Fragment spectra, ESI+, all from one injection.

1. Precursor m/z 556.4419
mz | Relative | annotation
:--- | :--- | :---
133.0867 | 999 | C6H13O3+
89.0607 | 415 | C4H9O2+
177.1125 | 370 | C8H17O4+
257.2485 | 185 | C16H33O2+
539.4120 | 182 | C28H59O9+ (loss of NH3)
371.2265 | 177 | C16H35O9+
221.1387 | 96 | C10H21O5+
301.2718 | 96 | 
540.4179 | 87 | 
169.1958 | 86 | C12H25+
117.0909 | 85 | C6H13O2+
213.2219 | 84 | C14H29O+
239.1496 | 83 | C10H23O6+
85.1022 | 73 | C6H13+
327.2034 | 68 | C14H31O8+
134.0897 | 67 | 
97.1020 | 65 | C7H13+
111.1171 | 58 | C8H15+
Tentatively Octaethylene glycol monododecyl ether, CCCCCCCCCCCCOCCOCCOCCOCCOCCOCCOCCOCCO or a related isomer (C28H58O9, [M+NH4]+). Likely class: Organooxygen compounds. RT = 393 s.
Structure candidates for C28H58O9 [M+NH4]+, most likely first: 0.55 Octaethylene glycol monododecyl ether, CCCCCCCCCCCCOCCOCCOCCOCCOCCOCCOCCOCCO | 0.45 none of these

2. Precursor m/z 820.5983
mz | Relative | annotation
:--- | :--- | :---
133.0859 | 999 | C6H13O3+
177.1125 | 805 | C8H17O4+
89.0599 | 619 | C4H9O2+
820.5942 | 540 | C40H86NO15+ (precursor)
257.2462 | 414 | C16H33O2+
803.5673 | 359 | 
221.1395 | 327 | C10H21O5+
301.2723 | 321 | C18H37O3+
117.0915 | 222 | C6H13O2+
721.5073 | 222 | C38H73O12+ (loss of C2H13NO3)
722.5072 | 220 | C37H72NO12+ (loss of C3H14O3)
818.4514 | 201 | 
184.0708 | 173 | 
169.1946 | 163 | C12H25+
818.5026 | 158 | 
111.1183 | 146 | 
97.1035 | 144 | 
170.1963 | 141 | 
Ion formula probably C40H86NO15+. RT = 388 s

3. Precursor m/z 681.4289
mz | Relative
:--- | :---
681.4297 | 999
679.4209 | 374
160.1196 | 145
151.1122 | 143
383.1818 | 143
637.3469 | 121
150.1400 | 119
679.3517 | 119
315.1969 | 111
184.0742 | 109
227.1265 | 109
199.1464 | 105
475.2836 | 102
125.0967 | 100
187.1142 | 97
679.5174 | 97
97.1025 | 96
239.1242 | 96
By mass alone: 151.1122 C10H15O+, 125.0967 C8H13O+. RT = 383 s

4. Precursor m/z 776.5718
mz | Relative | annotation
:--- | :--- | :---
133.0868 | 999 | C6H13O3+
776.5686 | 867 | C38H82NO14+ (precursor)
177.1136 | 841 | 
89.0608 | 431 | C4H9O2+
677.4798 | 420 | C36H69O11+ (loss of C2H13NO3)
257.2448 | 416 | 
759.5448 | 387 | C38H79O14+ (loss of NH3)
301.2723 | 282 | C18H37O3+
117.0908 | 203 | C6H13O2+
227.1280 | 185 | C12H19O4+
760.5396 | 179 | C37H78NO14+ (loss of CH4)
87.0454 | 177 | 
221.1390 | 176 | C10H21O5+
213.2225 | 143 | C14H29O+
127.1498 | 138 | 
265.1667 | 134 | C15H23NO3+•
175.0978 | 125 | 
169.1951 | 123 | C12H25+
Tentatively CCCCCCCCCCCCOCCOCCOCCOCCOCCOCCOCCOCCOCCOCCOCCOCCOCCO or a related isomer (C38H78O14, [M+NH4]+). RT = 390 s.
Structure candidates for C38H78O14 [M+NH4]+, most likely first: 0.37 CCCCCCCCCCCCOCCOCCOCCOCCOCCOCCOCCOCCOCCOCCOCCOCCOCCO | 0.63 none of these

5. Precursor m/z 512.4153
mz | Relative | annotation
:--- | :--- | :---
133.0868 | 999 | C6H13O3+
89.0610 | 599 | 
177.1120 | 508 | C8H17O4+
327.2007 | 209 | C14H31O8+
495.3864 | 206 | C26H55O8+ (loss of NH3)
257.2465 | 167 | C16H33O2+
134.0912 | 102 | 
213.2205 | 100 | C14H29O+
283.1747 | 97 | C12H27O7+
169.1955 | 88 | C12H25+
221.1380 | 82 | C10H21O5+
117.0904 | 82 | C6H13O2+
195.1227 | 78 | C8H19O5+
239.1483 | 77 | C10H23O6+
496.3923 | 66 | 
301.2732 | 65 | 
85.1022 | 61 | C6H13+
328.2051 | 48 | 
Tentatively Dodecylheptaglycol, CCCCCCCCCCCCOCCOCCOCCOCCOCCOCCOCCO or a related isomer (C26H54O8, [M+NH4]+). This scan alone may not settle the call. RT = 393 s.
Structure candidates for C26H54O8 [M+NH4]+, most likely first: 0.39 Dodecylheptaglycol, CCCCCCCCCCCCOCCOCCOCCOCCOCCOCCOCCO | 0.61 none of these

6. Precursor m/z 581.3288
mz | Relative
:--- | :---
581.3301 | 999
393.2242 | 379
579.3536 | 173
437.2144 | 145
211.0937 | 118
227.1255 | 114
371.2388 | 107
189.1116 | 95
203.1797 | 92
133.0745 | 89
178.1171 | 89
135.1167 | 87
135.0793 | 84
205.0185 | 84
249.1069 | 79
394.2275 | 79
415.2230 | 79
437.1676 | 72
Ion formula probably C29H50NaO10+. This scan alone may not settle the call. RT = 379 s

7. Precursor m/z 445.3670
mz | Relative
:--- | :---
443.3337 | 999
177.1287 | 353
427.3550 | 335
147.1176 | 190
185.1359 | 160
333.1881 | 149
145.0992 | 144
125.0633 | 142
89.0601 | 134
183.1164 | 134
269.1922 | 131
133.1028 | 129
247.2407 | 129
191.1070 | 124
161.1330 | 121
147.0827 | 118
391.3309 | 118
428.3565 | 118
Ion formula probably C29H49O3+. RT = 388 s

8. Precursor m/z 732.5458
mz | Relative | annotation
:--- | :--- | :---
133.0860 | 999 | C6H13O3+
177.1128 | 556 | C8H17O4+
732.5432 | 440 | C36H78NO13+ (precursor)
257.2472 | 357 | C16H33O2+
89.0610 | 281 | 
633.4528 | 246 | 
715.5180 | 220 | C36H75O13+ (loss of NH3)
301.2730 | 186 | C18H37O3+
716.5182 | 167 | C35H74NO13+ (loss of CH4)
169.1948 | 157 | C12H25+
117.0916 | 152 | C6H13O2+
131.0709 | 134 | C6H11O3+
634.4567 | 128 | C33H64NO10+ (loss of C3H14O3)
213.2224 | 118 | C14H29O+
221.1402 | 115 | C13H19NO2+•
175.0983 | 91 | 
87.0453 | 82 | 
189.1105 | 82 | 
Likely formula C36H74O13 ([M+NH4]+, ion C36H78NO13+). RT = 390 s.
Structure candidates for C36H74O13 [M+NH4]+, most likely first: 0.48 CCCCCCCCCCCCOCCOCCOCCOCCOCCOCCOCCOCCOCCOCCOCCOCCO | 0.05 CCCCCCOCCOCCOCCOCCOCCOCCOCCOCCOCCOCCOCCOCCOCCCCCC | 0.04 CCCCCCCOCCOCCOCCOCCOCCOCCOCCOCCOCCOCCOCCOCCOCCCCC | 0.43 none of these

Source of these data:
Organism: Homo sapiens
Acquired on: maXis
Preparation in this study: Skin sampled with 50% ethanol-soaked cotton swabs, extracted with 100% methanol, internal standards sulfamethizole and sulfachloropyridazine; reverse-phase C18 LC-MS, ESI positive, maXis Impact HD.
Study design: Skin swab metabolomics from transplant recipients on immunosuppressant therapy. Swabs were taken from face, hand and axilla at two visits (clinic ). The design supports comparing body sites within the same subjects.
Extract: methanol 100%
Method: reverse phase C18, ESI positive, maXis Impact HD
Time: clinic visit
Material: hand skin swab
Treatment: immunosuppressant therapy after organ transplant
Side: Right
Clinical group: transplant recipients, chronic illness
Title: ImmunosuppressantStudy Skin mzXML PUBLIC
